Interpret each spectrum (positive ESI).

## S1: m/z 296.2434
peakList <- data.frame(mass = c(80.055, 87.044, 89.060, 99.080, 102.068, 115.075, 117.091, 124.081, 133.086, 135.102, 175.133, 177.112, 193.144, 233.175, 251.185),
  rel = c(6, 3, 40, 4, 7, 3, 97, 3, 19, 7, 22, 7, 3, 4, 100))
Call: Neutral losses: C2H7N to 251.185. Assigned ions: 251.185 C12H27O5+, 133.086 C6H13O3+, 117.091 C6H13O2+, 89.060 C4H9O2+. [M+NH4]+ of C14H30O5; best candidate, uncertain: CCOCC(C)OCC(C)OCC(C)OCC(C)O. Likely class: Organooxygen compounds. Confidence 0.60. RT = 277 s.
Ranked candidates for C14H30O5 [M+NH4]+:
- CCOCC(C)OCC(C)OCC(C)OCC(C)O 60%
- 2-[2-[2-(2-ethoxypropoxy)propoxy]propoxy]propan-1-ol, CCOC(C)COC(C)COC(C)COC(C)CO 6%
- none of these 34%

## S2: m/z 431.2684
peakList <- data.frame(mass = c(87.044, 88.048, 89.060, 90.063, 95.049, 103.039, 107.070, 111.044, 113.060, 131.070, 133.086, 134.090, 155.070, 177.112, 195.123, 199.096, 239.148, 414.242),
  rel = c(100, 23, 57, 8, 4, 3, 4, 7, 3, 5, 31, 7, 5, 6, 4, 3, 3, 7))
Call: C18H40NO10+; most likely C18H36O10 as [M+NH4]+. No structure assigned. The selected precursor is its M+1 isotope peak. Confidence 0.72. RT = 277 s

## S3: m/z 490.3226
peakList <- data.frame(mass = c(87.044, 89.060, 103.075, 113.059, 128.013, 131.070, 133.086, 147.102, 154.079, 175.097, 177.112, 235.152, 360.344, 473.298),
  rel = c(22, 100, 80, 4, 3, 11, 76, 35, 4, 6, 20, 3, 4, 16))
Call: Fragments: 133.086 C6H13O3+, 103.075 C5H11O2+, 89.060 C4H9O2+. [M+NH4]+ of C21H44O11, probably COCCOCCOCCOCCOCCOCCOCCOCCOCCOCCO. Likely class: Organooxygen compounds. Confidence 0.75. RT = 282 s.
Ranked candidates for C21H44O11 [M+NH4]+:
- COCCOCCOCCOCCOCCOCCOCCOCCOCCOCCO 75%
- none of these 25%

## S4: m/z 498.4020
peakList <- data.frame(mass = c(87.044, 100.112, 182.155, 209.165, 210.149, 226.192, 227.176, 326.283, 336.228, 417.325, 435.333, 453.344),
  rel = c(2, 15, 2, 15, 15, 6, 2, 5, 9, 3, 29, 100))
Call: Neutral losses: C2H7N to 453.344. Best ion formula, uncertain: C25H56NO8+. The call may need more than this one scan. Confidence 0.60. RT = 283 s.
Ranked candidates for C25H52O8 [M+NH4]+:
- CCCCCCCCCCCOCCOCCOCCOCCOCCOCCOCCO 35%
- none of these 65%

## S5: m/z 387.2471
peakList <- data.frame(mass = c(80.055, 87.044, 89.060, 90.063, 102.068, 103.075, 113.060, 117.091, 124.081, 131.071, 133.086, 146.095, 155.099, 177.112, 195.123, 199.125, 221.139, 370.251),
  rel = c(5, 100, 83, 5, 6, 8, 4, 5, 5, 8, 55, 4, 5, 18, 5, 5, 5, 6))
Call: Fragments with one fitting formula: 133.086 C6H13O3+, 131.071 C6H11O3+, 103.075 C5H11O2+, 89.060 C4H9O2+, 87.044 C4H7O2+. Formula: undetermined. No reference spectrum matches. RT = 288 s

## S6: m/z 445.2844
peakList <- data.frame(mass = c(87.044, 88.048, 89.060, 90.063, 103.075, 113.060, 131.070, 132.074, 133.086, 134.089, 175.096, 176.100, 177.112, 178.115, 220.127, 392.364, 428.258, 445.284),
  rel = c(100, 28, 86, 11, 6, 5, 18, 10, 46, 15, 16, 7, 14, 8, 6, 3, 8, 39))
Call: C19H42NO10+; most likely C19H38O10 as [M+NH4]+. No structure assigned. The selected precursor is its M+1 isotope peak. Confidence 0.84. RT = 289 s

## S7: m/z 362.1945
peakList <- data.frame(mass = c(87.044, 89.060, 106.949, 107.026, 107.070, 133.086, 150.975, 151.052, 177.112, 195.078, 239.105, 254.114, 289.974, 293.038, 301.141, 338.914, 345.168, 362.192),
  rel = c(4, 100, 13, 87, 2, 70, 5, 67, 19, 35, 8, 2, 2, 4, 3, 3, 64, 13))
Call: Neutral losses: NH3 to 345.168. Fragments: 345.168 C14H30ClO7+, 195.078 C8H16ClO3+, 151.052 C6H12ClO2+, 133.086 C6H13O3+, 107.026 C4H8ClO+, 89.060 C4H9O2+. [M+NH4]+ of C14H29ClO7; best candidate, uncertain: OCCOCCOCCOCCOCCOCCOCCCl. Confidence 0.63. RT = 291 s.
Ranked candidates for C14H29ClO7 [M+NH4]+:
- OCCOCCOCCOCCOCCOCCOCCCl 63%
- none of these 37%

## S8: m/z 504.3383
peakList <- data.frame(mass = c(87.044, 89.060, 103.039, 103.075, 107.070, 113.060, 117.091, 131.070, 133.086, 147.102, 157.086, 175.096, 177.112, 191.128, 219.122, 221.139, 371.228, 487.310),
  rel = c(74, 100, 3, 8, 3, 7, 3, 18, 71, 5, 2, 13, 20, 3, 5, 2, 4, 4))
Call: Fragment formulas: 177.112 C8H17O4+, 175.096 C8H15O4+, 133.086 C6H13O3+, 131.070 C6H11O3+, 89.060 C4H9O2+, 87.044 C4H7O2+. Tentatively OCCOCCOCCOCCOCCCCOCCOCCOCCOCCOCCO or a related isomer (C22H46O11, [M+NH4]+). Likely class: Organooxygen compounds. Confidence 0.52. RT = 291 s.
Ranked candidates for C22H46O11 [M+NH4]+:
- CCOCCOCCOCCOCCOCCOCCOCCOCCOCCOCCO 30%
- OCCOCCOCCOCCOCCCCOCCOCCOCCOCCOCCO 3%
- none of these 67%

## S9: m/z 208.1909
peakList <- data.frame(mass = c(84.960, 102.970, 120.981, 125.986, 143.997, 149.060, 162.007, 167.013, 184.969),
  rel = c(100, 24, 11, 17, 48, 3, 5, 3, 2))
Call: Best ion formula, uncertain: C10H26NO3+. The call may need more than this one scan. Some main peaks are unassigned, so the spectrum may be mixed. RT = 295 s

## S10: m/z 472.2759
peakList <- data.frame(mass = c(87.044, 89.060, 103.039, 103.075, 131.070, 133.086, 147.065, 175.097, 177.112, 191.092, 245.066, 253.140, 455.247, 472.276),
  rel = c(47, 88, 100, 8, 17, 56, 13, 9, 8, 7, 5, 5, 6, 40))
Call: Peaks explained: 133.086 C6H13O3+, 103.039 C4H7O3+, 89.060 C4H9O2+, 87.044 C4H7O2+. C20H42NO11+; most likely C20H38O11 as [M+NH4]+. No structure assigned. Confidence 0.84. RT = 296 s.
Ranked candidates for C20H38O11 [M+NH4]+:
- O=C1COCCOCCOCCOCCOCCOCCOCCOCCOCCO1 (in silico) 15%
- C=COCCOCCOCCOCCOCCOCCOCCOCCOCC(=O)O 3%
- none of these 82%

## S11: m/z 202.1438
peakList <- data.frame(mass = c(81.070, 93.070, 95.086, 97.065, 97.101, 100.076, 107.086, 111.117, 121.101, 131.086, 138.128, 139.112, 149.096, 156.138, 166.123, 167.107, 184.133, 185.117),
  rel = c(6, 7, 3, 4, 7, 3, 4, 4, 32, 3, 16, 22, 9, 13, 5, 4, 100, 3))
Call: Neutral losses: H2O to 184.133, CH2O2 to 156.138, CH2O2 + H2O to 138.128. Main product ions: 184.133 C10H18NO2+, 121.101 C9H13+. [M+H]+ of C10H19NO3; best candidate, uncertain: 10-amino-10-oxodecanoic acid, NC(=O)CCCCCCCCC(=O)O. Likely class: Fatty Acyls. Confidence 0.62. RT = 300 s.
Ranked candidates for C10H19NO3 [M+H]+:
- 10-amino-10-oxodecanoic acid, NC(=O)CCCCCCCCC(=O)O 62%
- 8-amino-3,6-dimethyl-8-oxooctanoic acid, CC(CCC(C)CC(=O)O)CC(N)=O 8%
- none of these 30%

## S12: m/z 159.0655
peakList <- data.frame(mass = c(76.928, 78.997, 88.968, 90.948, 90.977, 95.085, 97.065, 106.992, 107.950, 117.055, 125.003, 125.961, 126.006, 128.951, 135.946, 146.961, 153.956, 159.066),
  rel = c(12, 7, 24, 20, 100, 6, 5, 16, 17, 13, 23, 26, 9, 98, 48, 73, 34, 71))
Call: Likely inorganic or metal-containing ion. A better scan would help confirm this. Confidence 0.78. RT = 305 s

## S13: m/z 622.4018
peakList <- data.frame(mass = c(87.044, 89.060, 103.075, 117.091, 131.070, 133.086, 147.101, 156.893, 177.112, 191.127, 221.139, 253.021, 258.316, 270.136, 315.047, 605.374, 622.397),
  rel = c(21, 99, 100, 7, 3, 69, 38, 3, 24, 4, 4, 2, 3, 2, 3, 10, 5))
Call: Assigned ions: 147.101 C7H15O3+, 133.086 C6H13O3+, 103.075 C5H11O2+, 89.060 C4H9O2+. [M+NH4]+ of C27H56O14; best candidate, uncertain: COCCOCCOCCOCCOCCOCCOCCOCCOCCOCCOCCOCCOCCO. Likely class: Organooxygen compounds. Confidence 0.64. RT = 308 s.
Ranked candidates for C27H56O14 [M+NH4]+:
- COCCOCCOCCOCCOCCOCCOCCOCCOCCOCCOCCOCCOCCO 64%
- none of these 36%

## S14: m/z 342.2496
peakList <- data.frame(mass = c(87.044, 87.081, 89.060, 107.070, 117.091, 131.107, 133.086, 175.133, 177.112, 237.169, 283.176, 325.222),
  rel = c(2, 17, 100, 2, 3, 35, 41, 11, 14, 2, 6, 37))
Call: Neutral losses: NH3 to 325.222. Fragments: 133.086 C6H13O3+, 89.060 C4H9O2+. [M+NH4]+ of C15H32O7; best candidate, uncertain: CCCOCCOCCOCCOCCOCCOCCO. Likely class: Organooxygen compounds. Confidence 0.64. RT = 310 s.
Ranked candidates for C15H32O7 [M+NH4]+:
- CCCOCCOCCOCCOCCOCCOCCO 64%
- none of these 36%

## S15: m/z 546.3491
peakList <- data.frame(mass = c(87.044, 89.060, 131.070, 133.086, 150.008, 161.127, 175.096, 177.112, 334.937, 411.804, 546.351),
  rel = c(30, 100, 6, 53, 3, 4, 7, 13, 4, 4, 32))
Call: Main product ions: 177.112 C8H17O4+, 175.096 C8H15O4+, 133.086 C6H13O3+, 131.070 C6H11O3+, 89.060 C4H9O2+, 87.044 C4H7O2+. C24H52NO12+; most likely C24H48O12 as [M+NH4]+. No structure assigned. Likely class: Organooxygen compounds. Confidence 0.87. RT = 311 s.
Ranked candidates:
- C=COCCOCCOCCOCCOCCOCCOCCOCCOCCOCCOCCO as [M+NH4]+ 32%
- C1COCCOCCOCCOCCOCCOCCOCCOCCOCCOCCOCCO1 as [M+NH4]+ 7%
- NCCOCCOCCOCCOCCOCCOCCOCCOCCOCCOCCOCCO as [M+H]+ 5%
- C=CCOCC(O)COCCOCCOCCOCCOCCOCCOCCOCCOCCO as [M+NH4]+ (in silico) 3%
- none of these 53%

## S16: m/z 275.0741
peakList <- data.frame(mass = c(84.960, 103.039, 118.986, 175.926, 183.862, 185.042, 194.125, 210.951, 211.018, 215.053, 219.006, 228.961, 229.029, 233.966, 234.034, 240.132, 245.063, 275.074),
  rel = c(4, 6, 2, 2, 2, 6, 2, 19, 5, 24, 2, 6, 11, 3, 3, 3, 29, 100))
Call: Neutral losses: CH2O to 245.063, C2H4O2 to 215.053. Fragments: 245.063 C8H14NaO7+, 215.053 C7H12NaO6+, 185.042 C6H10NaO5+, 103.039 C4H7O3+. Best ion formula, uncertain: C9H16NaO8+. Confidence 0.60. RT = 312 s.
Ranked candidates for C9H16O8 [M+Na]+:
- acetyloxymethoxymethoxymethoxymethoxymethyl acetate, CC(=O)OCOCOCOCOCOC(C)=O 35%
- CC(=O)OCOCOC(CO)CC(=O)OCO 4%
- none of these 61%

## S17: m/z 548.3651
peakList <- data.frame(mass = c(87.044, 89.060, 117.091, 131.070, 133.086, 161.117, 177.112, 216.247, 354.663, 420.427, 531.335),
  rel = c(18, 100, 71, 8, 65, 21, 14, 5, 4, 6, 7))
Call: Best ion formula, uncertain: C24H54NO12+. The call may need more than this one scan. Confidence 0.66. RT = 318 s

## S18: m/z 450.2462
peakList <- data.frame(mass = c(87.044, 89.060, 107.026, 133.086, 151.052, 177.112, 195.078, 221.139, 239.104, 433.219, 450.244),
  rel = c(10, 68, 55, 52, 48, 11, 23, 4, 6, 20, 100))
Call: Neutral losses: NH3 to 433.219. Assigned ions: 433.219 C18H38ClO9+, 195.078 C8H16ClO3+, 151.052 C6H12ClO2+, 133.086 C6H13O3+, 107.026 C4H8ClO+, 89.060 C4H9O2+. [M+NH4]+ of C18H37ClO9, probably OCCOCCOCCOCCOCCOCCOCCOCCOCCCl. Likely class: Organooxygen compounds. Confidence 0.77. RT = 318 s.
Ranked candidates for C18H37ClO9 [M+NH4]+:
- OCCOCCOCCOCCOCCOCCOCCOCCOCCCl 77%
- none of these 23%

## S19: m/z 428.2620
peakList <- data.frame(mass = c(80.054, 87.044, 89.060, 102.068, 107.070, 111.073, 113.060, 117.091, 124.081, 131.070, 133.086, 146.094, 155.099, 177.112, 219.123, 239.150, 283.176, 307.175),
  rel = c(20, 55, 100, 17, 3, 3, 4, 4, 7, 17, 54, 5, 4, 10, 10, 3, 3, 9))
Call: Fragments with one fitting formula: 133.086 C6H13O3+, 131.070 C6H11O3+, 89.060 C4H9O2+, 87.044 C4H7O2+. Formula candidates: C20H39NNaO7+ (score 0.17, explains 84%). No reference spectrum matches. RT = 319 s

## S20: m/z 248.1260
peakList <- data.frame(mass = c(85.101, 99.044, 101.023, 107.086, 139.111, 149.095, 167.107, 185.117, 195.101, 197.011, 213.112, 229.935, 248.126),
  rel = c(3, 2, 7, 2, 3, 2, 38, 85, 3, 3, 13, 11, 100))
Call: Assigned ions: 185.117 C10H17O3+, 167.107 C10H15O2+, 101.023 C4H5O3+. Best ion formula, uncertain: C12H19NNaO3+. Confidence 0.79. RT = 319 s

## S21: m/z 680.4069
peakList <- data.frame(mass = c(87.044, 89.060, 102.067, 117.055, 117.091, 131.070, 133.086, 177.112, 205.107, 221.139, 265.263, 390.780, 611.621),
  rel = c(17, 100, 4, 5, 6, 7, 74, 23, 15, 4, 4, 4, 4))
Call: Assigned ions: 177.112 C8H17O4+, 133.086 C6H13O3+, 89.060 C4H9O2+, 87.044 C4H7O2+. C29H62NO16+; most likely C29H58O16 as [M+NH4]+. No structure assigned. Likely class: Carboxylic acids and derivatives. Confidence 0.83. RT = 320 s.
Ranked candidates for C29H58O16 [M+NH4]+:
- O=C(O)CCOCCOCCOCCOCCOCCOCCOCCOCCOCCOCCOCCOCCOCCO 21%
- COC(=O)COCCOCCOCCOCCOCCOCCOCCOCCOCCOCCOCCOCCOCCO 11%
- O=COCCOCCOCCOCCOCCOCCOCCOCCOCCOCCOCCOCCOCCOCCO (in silico) 4%
- none of these 64%

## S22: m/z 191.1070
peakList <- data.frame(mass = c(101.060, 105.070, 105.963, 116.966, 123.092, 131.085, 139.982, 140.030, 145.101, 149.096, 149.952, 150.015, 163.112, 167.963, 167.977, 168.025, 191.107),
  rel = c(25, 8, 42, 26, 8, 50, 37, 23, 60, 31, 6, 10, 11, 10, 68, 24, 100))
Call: Neutral losses: CO to 163.112, C2H2O to 149.096, CH2O2 to 145.101, C2H4O2 to 131.085. Composition C12H15O2+; not identified further. May be an in-source fragment. RT = 323 s

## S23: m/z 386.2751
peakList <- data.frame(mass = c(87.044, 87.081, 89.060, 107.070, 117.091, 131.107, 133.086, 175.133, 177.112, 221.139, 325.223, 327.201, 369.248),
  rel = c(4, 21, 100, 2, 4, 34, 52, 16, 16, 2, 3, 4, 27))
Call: Neutral losses: NH3 to 369.248. Peaks explained: 369.248 C17H37O8+, 177.112 C8H17O4+, 133.086 C6H13O3+, 131.107 C7H15O2+, 89.060 C4H9O2+, 87.081 C5H11O+. [M+NH4]+ of C17H36O8; best candidate, uncertain: CCCOCCOCCOCCOCCOCCOCCOCCO. Likely class: Organooxygen compounds. Confidence 0.63. RT = 324 s.
Ranked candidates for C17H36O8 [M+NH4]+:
- CCCOCCOCCOCCOCCOCCOCCOCCO 63%
- CC(C)OCCOCCOCCOCCOCCOCCOCCO 6%
- none of these 31%

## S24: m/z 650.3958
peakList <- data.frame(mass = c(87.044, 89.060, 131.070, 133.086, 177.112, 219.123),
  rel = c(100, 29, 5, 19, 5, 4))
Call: Fragment formulas: 133.086 C6H13O3+, 89.060 C4H9O2+, 87.044 C4H7O2+. [M+NH4]+ of C28H56O15, probably CC(=O)OCCOCCOCCOCCOCCOCCOCCOCCOCCOCCOCCOCCOCCO. Likely class: Carboxylic acids and derivatives. Confidence 0.75. RT = 324 s.
Ranked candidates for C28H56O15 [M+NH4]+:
- CC(=O)OCCOCCOCCOCCOCCOCCOCCOCCOCCOCCOCCOCCOCCO 75%
- none of these 25%

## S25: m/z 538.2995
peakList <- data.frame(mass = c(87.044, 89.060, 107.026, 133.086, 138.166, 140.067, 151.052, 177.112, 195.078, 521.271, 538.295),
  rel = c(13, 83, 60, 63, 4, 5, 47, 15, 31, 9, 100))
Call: Neutral losses: NH3 to 521.271. Fragments with one fitting formula: 133.086 C6H13O3+, 89.060 C4H9O2+, 87.044 C4H7O2+. Formula candidates: C21H49NO12P+ (score 0.15, explains 92%). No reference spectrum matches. RT = 338 s

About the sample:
Instrument: Q Exactive
This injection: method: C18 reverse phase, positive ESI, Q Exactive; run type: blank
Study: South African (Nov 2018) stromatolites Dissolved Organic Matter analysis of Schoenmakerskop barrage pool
